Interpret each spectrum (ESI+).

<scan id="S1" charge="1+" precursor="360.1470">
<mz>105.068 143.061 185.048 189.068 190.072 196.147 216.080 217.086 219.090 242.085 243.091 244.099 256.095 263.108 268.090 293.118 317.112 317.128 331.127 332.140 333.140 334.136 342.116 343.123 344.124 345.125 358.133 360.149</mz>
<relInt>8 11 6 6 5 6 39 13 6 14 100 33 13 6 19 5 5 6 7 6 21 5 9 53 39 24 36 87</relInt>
<label>"C8H9+" "C9H7N2+" "" "C15H9+ (loss of C10H9N3)" "" "" "C16H10N+ (loss of C9H8N2)" "" "C15H11N2+ (loss of C10H7N)" "" "C17H11N2+ (loss of C8H7N)" "" "" "" "" "" "" "" "" "" "C24H17N2+ (loss of HCN)" "C23H16N3+ (loss of C2H2)" "" "C25H15N2+ (loss of NH3)" "" "" "" "C25H18N3+ (precursor)"</label>
</scan>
Best ion formula, uncertain: C25H18N3+. Observed at 109 s.
Candidates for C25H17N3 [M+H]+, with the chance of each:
  Turbomycin A, C1=Nc2ccccc2C1=C(c1c[nH]c2ccccc12)c1c[nH]c2ccccc12, p=0.38
  other, p=0.62

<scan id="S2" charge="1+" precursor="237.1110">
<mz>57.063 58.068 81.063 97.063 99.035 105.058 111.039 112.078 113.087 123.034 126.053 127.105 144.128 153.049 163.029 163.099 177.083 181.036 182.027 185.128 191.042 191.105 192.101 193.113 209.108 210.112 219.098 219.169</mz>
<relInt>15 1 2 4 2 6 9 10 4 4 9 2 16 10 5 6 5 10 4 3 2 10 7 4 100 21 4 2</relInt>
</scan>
Mass differences fit CH2O2 to 191.105. Tentative formulas, best first: C14H13N4+ 0.12. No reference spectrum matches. Observed at 123 s.

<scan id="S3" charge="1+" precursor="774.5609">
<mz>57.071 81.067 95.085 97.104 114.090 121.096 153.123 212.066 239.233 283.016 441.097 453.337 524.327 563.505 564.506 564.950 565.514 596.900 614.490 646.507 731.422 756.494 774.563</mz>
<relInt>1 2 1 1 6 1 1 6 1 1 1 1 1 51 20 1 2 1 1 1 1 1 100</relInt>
<label>"" "" "" "" "C6H12NO+" "" "" "C6H15NO5P+" "" "" "" "" "" "C36H67O4+" "" "" "" "" "" "" "" "" "C42H81NO9P+ (precursor)"</label>
</scan>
Ion C42H81NO9P+, likely [M+H]+ of C42H80NO9P; structure open. Observed at 131 s.

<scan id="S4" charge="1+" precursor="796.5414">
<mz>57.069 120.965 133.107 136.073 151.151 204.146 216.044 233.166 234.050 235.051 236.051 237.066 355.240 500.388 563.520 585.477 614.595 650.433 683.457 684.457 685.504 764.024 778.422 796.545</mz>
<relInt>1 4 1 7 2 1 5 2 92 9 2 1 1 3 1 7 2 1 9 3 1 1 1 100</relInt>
<label>"" "" "" "C6H11NNaO+" "" "" "" "" "" "" "" "" "" "" "" "" "" "" "" "" "" "" "" "C42H80NNaO9P+ (precursor)"</label>
</scan>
Ion C42H80NNaO9P+, likely [M+Na]+ of C42H80NO9P; structure open. This ion alone may not settle the call. Observed at 163 s.

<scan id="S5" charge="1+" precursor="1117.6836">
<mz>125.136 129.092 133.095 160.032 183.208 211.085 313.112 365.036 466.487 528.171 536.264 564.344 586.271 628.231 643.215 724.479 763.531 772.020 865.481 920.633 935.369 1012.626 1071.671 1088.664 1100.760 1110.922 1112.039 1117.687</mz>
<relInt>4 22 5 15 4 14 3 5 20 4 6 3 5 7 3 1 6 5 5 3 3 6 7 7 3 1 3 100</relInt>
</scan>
Mass differences fit CH2O2 to 1071.671. Small ions: 133.095 C5H13N2O2+, 129.092 C7H13O2+. No formula scored well. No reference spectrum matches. Observed at 195 s.

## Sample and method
Source: Antarctic bacteria
Acquired on: Agilent QTOF
Study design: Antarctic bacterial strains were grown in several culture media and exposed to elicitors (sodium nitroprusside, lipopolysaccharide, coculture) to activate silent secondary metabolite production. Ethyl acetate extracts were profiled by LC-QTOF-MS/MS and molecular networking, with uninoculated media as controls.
Run details: medium: ISP4; treatment: sodium nitroprusside (SNP)
Data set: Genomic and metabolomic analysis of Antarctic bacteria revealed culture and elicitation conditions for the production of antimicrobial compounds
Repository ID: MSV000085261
